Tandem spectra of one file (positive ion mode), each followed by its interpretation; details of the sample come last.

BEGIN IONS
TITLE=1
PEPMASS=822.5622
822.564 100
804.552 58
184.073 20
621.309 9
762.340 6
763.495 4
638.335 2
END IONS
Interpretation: Likely formula C46H80NO9P ([M+H]+, ion C46H81NO9P+). Likely class: Glycerophospholipids. This scan alone may not settle the call. (p = 0.86). It comes off at 4.7 min.
Peaks: 184.073 C5H15NO4P+; 763.495 C43H72O9P+ loss of C3H9N; 804.552 C46H79NO8P+ loss of H2O; 822.564 C46H81NO9P+ precursor

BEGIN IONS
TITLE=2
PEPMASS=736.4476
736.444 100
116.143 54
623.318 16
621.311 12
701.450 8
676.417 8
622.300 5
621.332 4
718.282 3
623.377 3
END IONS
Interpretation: Small ions: 116.143 C7H18N+. Formula: undetermined. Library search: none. It comes off at 4.8 min.

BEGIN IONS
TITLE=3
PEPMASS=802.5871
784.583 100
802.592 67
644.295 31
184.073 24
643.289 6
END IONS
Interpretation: Likely formula C44H84NO9P ([M+H]+, ion C44H85NO9P+). Likely class: Glycerophospholipids. (p = 0.76). It comes off at 4.8 min.
Peaks: 184.073 C5H15NO4P+; 784.583 C44H83NO8P+ loss of H2O; 802.592 C44H85NO9P+ precursor

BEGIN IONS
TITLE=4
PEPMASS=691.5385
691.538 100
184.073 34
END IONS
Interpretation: Ranked ion formulas (unconfirmed): C37H76N2O7P+ 0.13. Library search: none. It comes off at 4.9 min.

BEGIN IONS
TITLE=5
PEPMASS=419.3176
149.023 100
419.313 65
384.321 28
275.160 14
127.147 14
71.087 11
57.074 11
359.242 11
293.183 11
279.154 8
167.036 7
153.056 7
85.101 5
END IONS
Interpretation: Small ions: 153.056 C8H9O3+, 85.101 C6H13+. Formula: undetermined. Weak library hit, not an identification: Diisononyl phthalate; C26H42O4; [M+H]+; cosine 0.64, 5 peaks. It comes off at 5.1 min.

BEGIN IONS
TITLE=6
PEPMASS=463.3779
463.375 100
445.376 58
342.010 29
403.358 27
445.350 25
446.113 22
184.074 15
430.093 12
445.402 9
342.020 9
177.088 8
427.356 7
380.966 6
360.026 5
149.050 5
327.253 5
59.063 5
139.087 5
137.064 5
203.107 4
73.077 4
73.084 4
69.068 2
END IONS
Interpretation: Neutral losses: 2 H2O to 427.356, C2H4O2 to 403.358. Small ions: 73.077 C3H9N2+. Formula: undetermined. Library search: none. It comes off at 5.1 min.

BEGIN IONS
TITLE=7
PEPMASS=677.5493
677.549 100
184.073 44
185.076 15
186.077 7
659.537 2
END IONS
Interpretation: Probably SM 32:1;O2, C37H75N2O6P, as [M+H]+. What was isolated is the M+2 isotope of that ion. (p = 0.74). It comes off at 5.1 min.

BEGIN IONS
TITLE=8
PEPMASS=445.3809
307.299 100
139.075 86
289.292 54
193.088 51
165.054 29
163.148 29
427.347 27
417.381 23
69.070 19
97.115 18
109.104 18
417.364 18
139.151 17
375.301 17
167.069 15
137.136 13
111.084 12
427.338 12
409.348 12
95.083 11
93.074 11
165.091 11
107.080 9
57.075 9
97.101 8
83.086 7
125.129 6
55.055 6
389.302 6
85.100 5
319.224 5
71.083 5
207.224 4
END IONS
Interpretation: Small ions: 163.148 C12H19+, 97.101 C7H13+, 85.100 C6H13+, 83.086 C6H11+, 69.070 C5H9+, 55.055 C4H7+. Formula: undetermined. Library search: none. It comes off at 5.1 min.

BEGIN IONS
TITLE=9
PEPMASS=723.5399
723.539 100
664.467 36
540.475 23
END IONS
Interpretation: A weak lead: SM 34:2;O2, C39H77N2O6P, [M+Na]+. (p = 0.55). It comes off at 5.2 min.
Peaks: 664.467 C36H68NNaO6P+ loss of C3H9N; 723.539 C39H77N2NaO6P+ precursor

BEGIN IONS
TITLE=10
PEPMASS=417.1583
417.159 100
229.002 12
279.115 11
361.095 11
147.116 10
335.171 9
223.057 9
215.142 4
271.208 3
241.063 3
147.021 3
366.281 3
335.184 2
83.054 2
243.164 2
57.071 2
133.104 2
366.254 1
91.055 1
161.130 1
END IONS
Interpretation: Tentatively CC(C)(C)c1ccc(OP2OCC3(COP(O)OC3)CO2)c(C(C)(C)C)c1 or a related isomer (C19H30O6P2, [M+H]+). Likely class: Benzene and substituted derivatives. (p = 0.53). It comes off at 5.4 min.
Peaks: 91.055 C7H7+; 147.021 C5H8O3P+; 147.116 C11H15+; 229.002 C5H11O6P2+; 279.115 C15H20O3P+; 361.095 C15H23O6P2+ loss of C4H8; 417.159 C19H31O6P2+ precursor
Ranked candidates for C19H30O6P2 [M+H]+: CC(C)(C)c1ccc(OP2OCC3(COP(O)OC3)CO2)c(C(C)(C)C)c1 0.45; not listed 0.55

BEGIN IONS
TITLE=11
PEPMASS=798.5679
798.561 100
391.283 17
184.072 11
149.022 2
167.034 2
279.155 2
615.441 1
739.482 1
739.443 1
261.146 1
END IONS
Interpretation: Best ion formula, uncertain: C44H81NO9P+. (p = 0.74). It comes off at 5.5 min.
Peaks: 167.034 C8H7O4+; 184.072 C9H12O4+•; 391.283 C24H39O4+; 615.441 C34H64O7P+; 798.561 C44H81NO9P+ precursor

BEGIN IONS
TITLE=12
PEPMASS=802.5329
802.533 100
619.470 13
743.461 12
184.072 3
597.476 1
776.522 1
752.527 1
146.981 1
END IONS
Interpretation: Probably PC 36:5, C44H78NO8P, as [M+Na]+. (p = 0.85). It comes off at 5.5 min.
Peaks: 743.461 C41H69NaO8P+ loss of C3H9N; 802.533 C44H78NNaO8P+ precursor

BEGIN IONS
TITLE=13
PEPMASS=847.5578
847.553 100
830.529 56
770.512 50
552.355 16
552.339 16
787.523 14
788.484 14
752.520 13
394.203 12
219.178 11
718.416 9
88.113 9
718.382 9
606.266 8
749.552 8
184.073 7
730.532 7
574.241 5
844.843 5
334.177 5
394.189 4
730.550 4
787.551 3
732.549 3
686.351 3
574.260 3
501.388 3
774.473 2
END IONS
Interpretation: Neutral losses: C3H9N to 788.484. Small ions: 88.113 C5H14N+. Formula: undetermined. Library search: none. It comes off at 5.5 min.

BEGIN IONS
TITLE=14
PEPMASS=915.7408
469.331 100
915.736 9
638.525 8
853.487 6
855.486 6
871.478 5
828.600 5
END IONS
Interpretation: Best ion formula, uncertain: C58H100NaO6+. This scan alone may not settle the call. (p = 0.71). It comes off at 5.6 min.
Ranked candidates for C29H50O3 [2M+Na]+: Tocopherylquinone, CC1=C(C)C(=O)C(CCC(C)(O)CCCC(C)CCCC(C)CCCC(C)C)=C(C)C1=O 0.26; not listed 0.74

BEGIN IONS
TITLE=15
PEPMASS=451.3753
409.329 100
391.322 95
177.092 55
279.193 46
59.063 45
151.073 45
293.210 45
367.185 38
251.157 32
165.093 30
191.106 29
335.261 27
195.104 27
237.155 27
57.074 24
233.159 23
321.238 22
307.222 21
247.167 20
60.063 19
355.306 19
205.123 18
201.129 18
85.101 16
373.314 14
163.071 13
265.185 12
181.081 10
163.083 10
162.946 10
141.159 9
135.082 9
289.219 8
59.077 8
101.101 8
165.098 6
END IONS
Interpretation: Neutral losses: C3H6 to 409.329. Small ions: 85.101 C6H13+. Formula: undetermined. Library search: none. It comes off at 5.6 min.

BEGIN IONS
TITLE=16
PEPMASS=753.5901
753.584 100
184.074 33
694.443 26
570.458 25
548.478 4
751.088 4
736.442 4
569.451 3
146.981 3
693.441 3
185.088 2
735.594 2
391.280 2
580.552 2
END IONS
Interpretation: Likely formula C43H81N2O6P ([M+H]+, ion C43H82N2O6P+). It comes off at 5.6 min.

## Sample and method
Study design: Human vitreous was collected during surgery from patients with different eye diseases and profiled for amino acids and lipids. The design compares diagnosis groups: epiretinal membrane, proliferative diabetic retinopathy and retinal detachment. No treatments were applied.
Method: positive mode
Run type: pooled QC
Project: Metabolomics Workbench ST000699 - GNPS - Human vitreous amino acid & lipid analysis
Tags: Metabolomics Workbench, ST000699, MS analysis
